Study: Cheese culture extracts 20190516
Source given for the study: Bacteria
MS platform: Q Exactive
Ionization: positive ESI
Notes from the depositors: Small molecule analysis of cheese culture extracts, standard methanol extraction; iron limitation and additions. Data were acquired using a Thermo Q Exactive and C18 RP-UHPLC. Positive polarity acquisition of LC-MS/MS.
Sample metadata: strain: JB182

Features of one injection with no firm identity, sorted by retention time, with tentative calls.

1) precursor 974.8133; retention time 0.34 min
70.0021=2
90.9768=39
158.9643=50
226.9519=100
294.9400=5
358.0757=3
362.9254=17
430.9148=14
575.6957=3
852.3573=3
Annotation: Reads as salt cluster ion (C14H10O24F6Na13+).

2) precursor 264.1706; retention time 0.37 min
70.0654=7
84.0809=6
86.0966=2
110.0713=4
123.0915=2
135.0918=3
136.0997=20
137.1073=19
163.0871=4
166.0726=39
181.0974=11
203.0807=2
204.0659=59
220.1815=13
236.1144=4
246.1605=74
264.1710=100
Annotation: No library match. No formula scored well. Precursor loses H2O to 246.1605, CO2 to 220.1815. Fragments with one fitting formula: 137.1073 C8H13N2+, 84.0809 C5H10N+, 70.0654 C4H8N+.

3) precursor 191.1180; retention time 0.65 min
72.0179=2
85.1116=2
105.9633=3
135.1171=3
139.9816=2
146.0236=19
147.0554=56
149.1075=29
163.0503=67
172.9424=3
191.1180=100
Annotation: Ion formula C11H15N2O+; adduct and structure open. Another ion of the same compound would help confirm this.

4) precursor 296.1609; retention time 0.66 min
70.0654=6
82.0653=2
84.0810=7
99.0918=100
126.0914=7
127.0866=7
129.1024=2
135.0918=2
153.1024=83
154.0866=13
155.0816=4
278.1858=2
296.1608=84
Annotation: Ion formula probably C14H22N3O4+.
Annotated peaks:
70.0654 C4H8N+
84.0810 C5H10N+
99.0918 C5H11N2+
126.0914 C7H12NO+
127.0866 C6H11N2O+
153.1024 C8H13N2O+
154.0866 C8H12NO2+
155.0816 C7H11N2O2+
296.1608 precursor

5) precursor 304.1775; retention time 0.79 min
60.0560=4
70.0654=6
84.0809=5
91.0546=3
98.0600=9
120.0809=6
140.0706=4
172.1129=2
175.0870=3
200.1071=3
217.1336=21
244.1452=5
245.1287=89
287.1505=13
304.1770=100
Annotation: [M+H]+ of C15H21N5O2; probably N=C(N)NCCCC1NC(=O)C(Cc2ccccc2)NC1=O or a near isomer. Class: Carboxylic acids and derivatives.
Annotated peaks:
70.0654 C4H8N+
84.0809 C5H10N+
98.0600 C5H8NO+
120.0809 C8H10N+
140.0706 C7H10NO2+
217.1336 C13H17N2O+
244.1452 C14H18N3O+
245.1287 C14H17N2O2+
287.1505 C15H19N4O2+
304.1770 precursor
Chance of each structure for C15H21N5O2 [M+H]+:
N=C(N)NCCCC1NC(=O)C(Cc2ccccc2)NC1=O (0.74)
none of these (0.26)

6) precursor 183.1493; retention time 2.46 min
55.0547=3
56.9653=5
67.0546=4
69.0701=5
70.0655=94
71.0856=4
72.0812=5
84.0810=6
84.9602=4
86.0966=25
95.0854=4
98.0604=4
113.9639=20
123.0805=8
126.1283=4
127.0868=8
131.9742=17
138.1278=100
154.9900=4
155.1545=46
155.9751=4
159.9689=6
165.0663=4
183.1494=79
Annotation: C10H19N2O+; most likely C10H18N2O as [M+H]+. No structure assigned. Class: Carboxylic acids and derivatives.
Annotated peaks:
69.0701 C5H9+
70.0655 C4H8N+
71.0856 C5H11+
72.0812 C4H10N+
84.0810 C5H10N+
86.0966 C5H12N+
123.0805 C8H11O+
126.1283 C8H16N+
127.0868 C6H11N2O+
138.1278 C9H16N+
155.1545 C9H19N2+
183.1494 precursor

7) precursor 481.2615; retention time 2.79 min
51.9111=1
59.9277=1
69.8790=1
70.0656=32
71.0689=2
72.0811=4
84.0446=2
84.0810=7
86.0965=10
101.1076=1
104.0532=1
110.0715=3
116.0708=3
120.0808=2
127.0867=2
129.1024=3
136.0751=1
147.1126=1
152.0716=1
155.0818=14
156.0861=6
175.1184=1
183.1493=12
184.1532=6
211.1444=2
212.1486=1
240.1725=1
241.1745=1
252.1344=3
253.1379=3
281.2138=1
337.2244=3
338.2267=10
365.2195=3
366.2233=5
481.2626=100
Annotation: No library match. No formula scored well. Fragments with one fitting formula: 155.0818 C7H11N2O2+, 129.1024 C6H13N2O+, 127.0867 C6H11N2O+, 120.0808 C8H10N+, 116.0708 C5H10NO2+, 110.0715 C5H8N3+, 86.0965 C5H12N+, 84.0810 C5H10N+, 84.0446 C4H6NO+, 72.0811 C4H10N+, 70.0656 C4H8N+.

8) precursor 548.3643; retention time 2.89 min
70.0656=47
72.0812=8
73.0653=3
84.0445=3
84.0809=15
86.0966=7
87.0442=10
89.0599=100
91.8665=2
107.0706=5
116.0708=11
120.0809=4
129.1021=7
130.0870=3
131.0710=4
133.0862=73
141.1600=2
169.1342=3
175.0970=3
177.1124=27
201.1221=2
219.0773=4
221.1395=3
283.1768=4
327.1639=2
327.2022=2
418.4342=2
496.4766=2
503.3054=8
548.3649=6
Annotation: Ion formula probably C24H54NO12+.
Annotated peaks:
70.0656 C4H8N+
72.0812 C4H10N+
84.0809 C5H10N+
86.0966 C5H12N+
87.0442 C4H7O2+
89.0599 C4H9O2+
107.0706 C4H11O3+
116.0708 C5H10NO2+
120.0809 C8H10N+
133.0862 C6H13O3+
177.1124 C8H17O4+
548.3649 precursor

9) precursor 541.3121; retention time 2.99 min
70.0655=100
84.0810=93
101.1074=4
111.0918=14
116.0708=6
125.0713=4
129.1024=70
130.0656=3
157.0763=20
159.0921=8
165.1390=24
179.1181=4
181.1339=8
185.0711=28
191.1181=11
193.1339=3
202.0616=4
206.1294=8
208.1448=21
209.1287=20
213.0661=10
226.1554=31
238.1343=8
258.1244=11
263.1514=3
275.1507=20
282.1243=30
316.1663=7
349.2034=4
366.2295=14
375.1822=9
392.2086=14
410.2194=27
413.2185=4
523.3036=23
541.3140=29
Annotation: C28H41N6O5+; most likely C28H40N6O5 as [M+H]+. No structure assigned.
Annotated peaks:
70.0655 C4H8N+
84.0810 C5H10N+
111.0918 C6H11N2+
116.0708 C5H10NO2+
125.0713 C6H9N2O+
129.1024 C6H13N2O+
157.0763 C10H9N2+
159.0921 C10H11N2+
165.1390 C10H17N2+
181.1339 C10H17N2O+
185.0711 C11H9N2O+
191.1181 C11H15N2O+
206.1294 C11H16N3O+
208.1448 C11H18N3O+
209.1287 C11H17N2O2+
213.0661 C12H9N2O2+
226.1554 C11H20N3O2+
238.1343 C15H16N3+
258.1244 C14H16N3O2+
275.1507 C14H19N4O2+
282.1243 C16H16N3O2+
316.1663 C17H22N3O3+
349.2034 C21H25N4O+
366.2295 C21H28N5O+
392.2086 C22H26N5O2+
410.2194 C22H28N5O3+
413.2185 C22H29N4O4+
523.3036 C28H39N6O4+
541.3140 precursor
Chance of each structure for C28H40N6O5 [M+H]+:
CC(C)CC(NC(=O)C(=Cc1c[nH]c2ccccc12)NC(=O)C1CCCN1C(=O)C(N)CCCCN)C(=O)O (in silico) (0.10)
none of these (0.90)

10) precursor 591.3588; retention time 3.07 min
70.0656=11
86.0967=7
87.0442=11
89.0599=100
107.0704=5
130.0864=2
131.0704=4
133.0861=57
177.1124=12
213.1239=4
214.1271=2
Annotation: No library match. No formula scored well. Fragments with one fitting formula: 133.0861 C6H13O3+, 107.0704 C4H11O3+, 89.0599 C4H9O2+, 87.0442 C4H7O2+, 86.0967 C5H12N+, 70.0656 C4H8N+.

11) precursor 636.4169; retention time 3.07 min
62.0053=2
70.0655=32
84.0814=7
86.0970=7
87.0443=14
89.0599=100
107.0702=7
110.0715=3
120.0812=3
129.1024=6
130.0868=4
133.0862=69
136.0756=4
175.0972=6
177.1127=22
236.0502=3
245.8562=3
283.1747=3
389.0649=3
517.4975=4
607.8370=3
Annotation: Ion formula probably C28H62NO14+. Class: Organooxygen compounds.
Annotated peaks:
87.0443 C4H7O2+
89.0599 C4H9O2+
107.0702 C4H11O3+
133.0862 C6H13O3+
175.0972 C8H15O4+
177.1127 C8H17O4+

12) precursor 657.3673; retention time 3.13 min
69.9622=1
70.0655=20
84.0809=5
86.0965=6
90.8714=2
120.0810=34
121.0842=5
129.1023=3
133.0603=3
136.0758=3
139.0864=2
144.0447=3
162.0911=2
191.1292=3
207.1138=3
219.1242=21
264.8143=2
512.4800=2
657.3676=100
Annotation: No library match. No formula scored well. Fragments with one fitting formula: 162.0911 C10H12NO+, 139.0864 C7H11N2O+, 136.0758 C8H10NO+, 129.1023 C6H13N2O+, 120.0810 C8H10N+, 86.0965 C5H12N+, 84.0809 C5H10N+, 70.0655 C4H8N+.

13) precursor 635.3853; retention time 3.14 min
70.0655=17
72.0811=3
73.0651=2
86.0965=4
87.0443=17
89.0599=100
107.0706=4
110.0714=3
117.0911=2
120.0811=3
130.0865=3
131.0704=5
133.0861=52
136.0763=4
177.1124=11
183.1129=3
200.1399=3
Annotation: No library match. No formula scored well. Fragments with one fitting formula: 133.0861 C6H13O3+, 89.0599 C4H9O2+, 87.0443 C4H7O2+, 70.0655 C4H8N+.

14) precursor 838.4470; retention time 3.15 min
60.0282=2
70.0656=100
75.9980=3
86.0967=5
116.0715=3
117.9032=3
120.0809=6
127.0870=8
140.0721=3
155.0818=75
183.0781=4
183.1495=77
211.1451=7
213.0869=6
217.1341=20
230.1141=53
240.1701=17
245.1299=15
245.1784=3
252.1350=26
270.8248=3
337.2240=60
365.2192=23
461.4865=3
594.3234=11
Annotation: Tentatively CCC(C)C(NC(=O)C1CCCN1C(=O)CNC(=O)C1CCCN1C(=O)C(Cc1ccccc1)NC(=O)C1CCCN1)C(=O)N1CCCC1C(=O)NC(CC(N)=O)C(=O)O or a related isomer (C41H59N9O10, [M+H]+). Class: Peptidomimetics.
Annotated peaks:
70.0656 C4H8N+
86.0967 C5H12N+
120.0809 C8H10N+
127.0870 C6H11N2O+
155.0818 C7H11N2O2+
183.1495 C10H19N2O+
211.1451 C11H19N2O2+
213.0869 C9H13N2O4+
217.1341 C13H17N2O+
230.1141 C9H16N3O4+
252.1350 C12H18N3O3+
337.2240 C17H29N4O3+
Chance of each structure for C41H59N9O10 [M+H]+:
CCC(C)C(NC(=O)C1CCCN1C(=O)CNC(=O)C1CCCN1C(=O)C(Cc1ccccc1)NC(=O)C1CCCN1)C(=O)N1CCCC1C(=O)NC(CC(N)=O)C(=O)O (0.42)
CC(C)CC(NC(=O)C1CCCN1C(=O)CNC(=O)C1CCCN1C(=O)C(Cc1ccccc1)NC(=O)C1CCCN1)C(=O)N1CCCC1C(=O)NC(CC(N)=O)C(=O)O (in silico) (0.03)
none of these (0.55)

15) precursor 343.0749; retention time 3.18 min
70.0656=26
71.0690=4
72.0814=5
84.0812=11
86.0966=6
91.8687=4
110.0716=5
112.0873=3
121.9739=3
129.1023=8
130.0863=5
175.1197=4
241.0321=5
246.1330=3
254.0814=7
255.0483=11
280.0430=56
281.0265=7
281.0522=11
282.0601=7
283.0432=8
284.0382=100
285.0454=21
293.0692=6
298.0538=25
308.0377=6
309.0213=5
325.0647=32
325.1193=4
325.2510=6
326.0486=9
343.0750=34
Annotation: C17H15N2O4S+; most likely C17H14N2O4S as [M+H]+. No structure assigned.
Annotated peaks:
70.0656 C4H8N+
241.0321 C14H9O2S+
254.0814 C15H12NO3+
255.0483 C15H11O2S+
280.0430 C16H10NO2S+
281.0265 C16H9O3S+
283.0432 C16H11O3S+
284.0382 C15H10NO3S+
285.0454 C15H11NO3S+•
298.0538 C16H12NO3S+
308.0377 C17H10NO3S+
325.0647 C17H13N2O3S+
326.0486 C17H12NO4S+
343.0750 precursor

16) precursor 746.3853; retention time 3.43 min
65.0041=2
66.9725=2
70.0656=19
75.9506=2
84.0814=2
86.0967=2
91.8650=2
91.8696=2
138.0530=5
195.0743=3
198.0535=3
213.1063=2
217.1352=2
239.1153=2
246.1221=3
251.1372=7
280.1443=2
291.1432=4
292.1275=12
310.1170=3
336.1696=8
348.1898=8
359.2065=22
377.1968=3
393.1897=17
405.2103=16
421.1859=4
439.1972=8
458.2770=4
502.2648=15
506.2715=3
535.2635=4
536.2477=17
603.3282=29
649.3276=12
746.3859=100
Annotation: C37H53N7NaO8+; most likely C37H53N7O8 as [M+Na]+. No structure assigned. Class: Polypeptides. Another ion of the same compound would help confirm this.
Annotated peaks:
70.0656 C4H8N+
84.0814 C5H10N+
86.0967 C5H12N+
195.0743 C7H12N2NaO3+
239.1153 C13H16N2NaO+
246.1221 C11H17N3NaO2+
251.1372 C11H20N2NaO3+
280.1443 C17H18N3O+
291.1432 C12H20N4NaO3+
292.1275 C12H19N3NaO4+
310.1170 C15H17N3NaO3+
348.1898 C16H27N3NaO4+
502.2648 C23H37N5NaO6+
535.2635 C26H36N6NaO5+
746.3859 precursor
